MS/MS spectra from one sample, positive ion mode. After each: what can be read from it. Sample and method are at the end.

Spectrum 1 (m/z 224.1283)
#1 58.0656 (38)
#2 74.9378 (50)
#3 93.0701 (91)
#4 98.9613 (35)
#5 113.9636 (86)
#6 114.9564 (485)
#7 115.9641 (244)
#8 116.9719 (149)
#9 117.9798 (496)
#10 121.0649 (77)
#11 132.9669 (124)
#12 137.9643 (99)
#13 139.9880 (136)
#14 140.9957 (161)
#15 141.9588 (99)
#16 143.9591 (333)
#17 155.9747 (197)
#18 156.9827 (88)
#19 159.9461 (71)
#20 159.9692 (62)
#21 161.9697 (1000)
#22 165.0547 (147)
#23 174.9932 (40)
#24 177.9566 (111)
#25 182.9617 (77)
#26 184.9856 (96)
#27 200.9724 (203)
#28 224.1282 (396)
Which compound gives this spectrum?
Ion formula probably C12H18NO3+. This scan alone may not settle the call. Some main peaks are unassigned, so the spectrum may be mixed. Eluted at 8.2 min.

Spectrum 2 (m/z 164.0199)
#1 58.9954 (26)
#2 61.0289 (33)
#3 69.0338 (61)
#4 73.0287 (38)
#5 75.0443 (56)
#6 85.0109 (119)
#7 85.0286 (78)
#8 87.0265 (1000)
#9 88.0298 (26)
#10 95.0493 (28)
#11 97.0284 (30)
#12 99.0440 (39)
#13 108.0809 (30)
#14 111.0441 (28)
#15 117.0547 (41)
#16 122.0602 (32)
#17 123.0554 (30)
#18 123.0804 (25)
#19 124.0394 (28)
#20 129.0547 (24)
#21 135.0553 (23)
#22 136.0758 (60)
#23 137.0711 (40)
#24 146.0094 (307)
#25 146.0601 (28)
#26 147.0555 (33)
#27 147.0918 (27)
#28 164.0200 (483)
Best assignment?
Ion formula probably C5H10NOS2+. (p = 0.59). Eluted at 1.3 min.
Annotated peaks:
- 69.0338 = C4H5O+ loss of CH5NS2
- 85.0109 = C4H5S+ loss of CH5NOS
- 87.0265 = C4H7S+ loss of CH3NOS
- 146.0094 = C5H8NS2+ loss of H2O
- 164.0200 = precursor

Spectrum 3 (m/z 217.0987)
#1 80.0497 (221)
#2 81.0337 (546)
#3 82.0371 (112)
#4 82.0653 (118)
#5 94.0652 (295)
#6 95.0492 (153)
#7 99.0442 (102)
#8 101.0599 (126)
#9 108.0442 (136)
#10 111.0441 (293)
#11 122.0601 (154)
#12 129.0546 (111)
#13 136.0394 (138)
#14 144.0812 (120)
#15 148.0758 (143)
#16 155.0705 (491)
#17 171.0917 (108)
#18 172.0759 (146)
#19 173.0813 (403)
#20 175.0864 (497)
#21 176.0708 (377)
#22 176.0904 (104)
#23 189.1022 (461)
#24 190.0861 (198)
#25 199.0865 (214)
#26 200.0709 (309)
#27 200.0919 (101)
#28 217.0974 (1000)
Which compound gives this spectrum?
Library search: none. No confident formula. Fragments with one fitting formula: 171.0917 C11H11N2+, 144.0812 C10H10N+, 122.0601 C7H8NO+, 111.0441 C6H7O2+, 108.0442 C6H6NO+, 101.0599 C5H9O2+, 99.0442 C5H7O2+, 95.0492 C6H7O+, 94.0652 C6H8N+, 82.0653 C5H8N+, 81.0337 C5H5O+, 80.0497 C5H6N+. Eluted at 8.8 min.

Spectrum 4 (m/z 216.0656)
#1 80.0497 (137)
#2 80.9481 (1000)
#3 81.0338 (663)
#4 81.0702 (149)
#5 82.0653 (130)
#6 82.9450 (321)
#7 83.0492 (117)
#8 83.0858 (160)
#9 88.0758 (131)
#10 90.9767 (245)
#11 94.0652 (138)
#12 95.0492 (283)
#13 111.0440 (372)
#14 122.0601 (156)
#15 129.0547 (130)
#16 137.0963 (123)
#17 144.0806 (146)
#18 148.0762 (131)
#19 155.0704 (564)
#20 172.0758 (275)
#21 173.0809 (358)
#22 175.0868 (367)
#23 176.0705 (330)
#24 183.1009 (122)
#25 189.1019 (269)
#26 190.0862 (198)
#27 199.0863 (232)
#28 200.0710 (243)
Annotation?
Ion formula probably C12H10NO3+. Another ion of the same compound would help confirm this. Some main peaks are unassigned, so the spectrum may be mixed. Eluted at 3.5 min.

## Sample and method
Sample origin: Homo sapiens
Mass spectrometer: Q Exactive
Material: human milk
